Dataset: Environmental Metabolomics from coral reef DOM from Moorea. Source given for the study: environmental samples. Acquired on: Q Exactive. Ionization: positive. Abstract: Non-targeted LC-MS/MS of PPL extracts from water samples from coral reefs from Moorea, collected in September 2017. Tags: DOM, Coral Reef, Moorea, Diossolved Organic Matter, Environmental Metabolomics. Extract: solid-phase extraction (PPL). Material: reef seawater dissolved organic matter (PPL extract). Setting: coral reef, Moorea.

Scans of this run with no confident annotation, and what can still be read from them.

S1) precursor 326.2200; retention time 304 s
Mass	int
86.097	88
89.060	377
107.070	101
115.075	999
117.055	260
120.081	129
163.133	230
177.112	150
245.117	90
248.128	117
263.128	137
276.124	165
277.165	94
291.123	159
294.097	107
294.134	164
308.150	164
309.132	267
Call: Low-mass fragments fit 163.133 C8H19O3+, 120.081 C8H10N+, 117.055 C5H9O3+, 115.075 C6H11O2+, 107.070 C4H11O3+, 89.060 C4H9O2+, 86.097 C5H12N+. Commonly read as 89.060 (polyethylene glycol unit), though other structures fit.

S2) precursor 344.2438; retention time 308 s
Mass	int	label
81.070	111	C6H9+
85.029	262	C4H5O2+
86.097	205	C5H12N+
99.044	999	C5H7O2+
123.117	160	C9H15+
146.118	347	C7H16NO2+
147.117	45	C11H15+
171.149	729
189.124	66
199.144	278
245.186	64
281.138	49
291.122	48
295.117	47
309.132	98
312.180	48
327.143	73
344.243	338	precursor
Call: Ion formula probably C18H34NO5+. A better scan would help confirm this.

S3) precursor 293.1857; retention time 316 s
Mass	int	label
86.097	999	C5H12N+
120.081	423	C8H10N+
129.055	72	C6H9O3+
133.101	75	C10H13+
145.101	82	C11H13+
159.117	80	C12H15+
165.048	174
173.096	133	C12H13O+
180.102	740	C10H14NO2+
187.112	97	C13H15O+
201.091	81	C13H13O2+
215.106	91	C14H15O2+
229.122	74	C15H17O2+
233.119	78
247.132	81
261.070	115
275.130	99
293.186	207	precursor
Call: Tentatively COC(=O)C(Cc1ccccc1)NC(=O)C(N)CC(C)C or a related isomer (C16H24N2O3, [M+H]+). Likely class: Carboxylic acids and derivatives.
Ranked candidates for C16H24N2O3 [M+H]+: COC(=O)C(Cc1ccccc1)NC(=O)C(N)CC(C)C: 39%; something else: 61%

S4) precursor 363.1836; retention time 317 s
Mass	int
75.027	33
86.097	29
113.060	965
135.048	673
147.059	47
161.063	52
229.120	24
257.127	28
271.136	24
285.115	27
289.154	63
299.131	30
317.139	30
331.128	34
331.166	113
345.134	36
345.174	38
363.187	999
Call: Ranked ion formulas (unconfirmed): C17H31O6S+, score 0.25. Low-mass fragments fit 113.060 C6H9O2+.

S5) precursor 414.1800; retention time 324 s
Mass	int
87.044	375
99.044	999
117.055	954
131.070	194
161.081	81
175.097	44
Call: Reads as metal adduct ion. A better scan would help confirm this.

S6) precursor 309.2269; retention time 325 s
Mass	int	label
93.070	49	C7H9+
99.080	53	C6H11O+
115.075	70	C6H11O2+
117.091	999	C6H13O2+
121.101	55	C9H13+
131.085	47	C10H11+
145.101	49	C11H13+
157.101	47	C12H13+
175.133	181	C9H19O3+
189.091	67
203.107	75
217.122	60
231.101	74
245.117	54
249.033	57
263.128	57
291.124	66
309.226	48	precursor
Call: Ion formula probably C15H33O6+.
Ranked candidates for C15H32O6 [M+H]+: PPG (5), CC(O)COC(C)COC(C)COC(C)COC(C)CO: 31%; CC(O)COC(C)COCC(C)OCC(C)OCC(C)O: 6%; 2-[2-(2-hydroxypropoxy)propoxy]-7-methyloctane-1,5,7-triol, CC(O)COC(C)COC(CO)CCC(O)CC(C)(C)O: 4%; something else: 59%

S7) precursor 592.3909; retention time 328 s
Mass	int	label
84.045	144
84.081	138
86.097	562
87.044	198	C4H7O2+
89.060	999	C4H9O2+
99.080	55	C6H11O+
115.039	223	C5H7O3+
116.071	97
117.055	94	C5H9O3+
120.081	237
129.054	139	C6H9O3+
129.102	167
133.086	896	C6H13O3+
136.076	99
170.154	189	C10H20NO+
177.112	202	C8H17O4+
212.176	470
447.347	128
Call: Ion formula probably C26H58NO13+.

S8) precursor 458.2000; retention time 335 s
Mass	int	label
86.097	38
87.044	467	C4H7O2+
89.060	36
99.044	811	C5H7O2+
117.055	999	C5H9O3+
127.075	58	C7H11O2+
131.070	211	C6H11O3+
133.086	27
161.081	96	C7H13O4+
175.096	47	C8H15O4+
285.112	24
345.132	40
363.143	31
373.127	23
391.139	31
405.152	38
409.147	24
423.166	49	C21H27O9+
Call: Ion C21H32NO10+, likely [M+NH4]+ of C21H28O10; structure open.
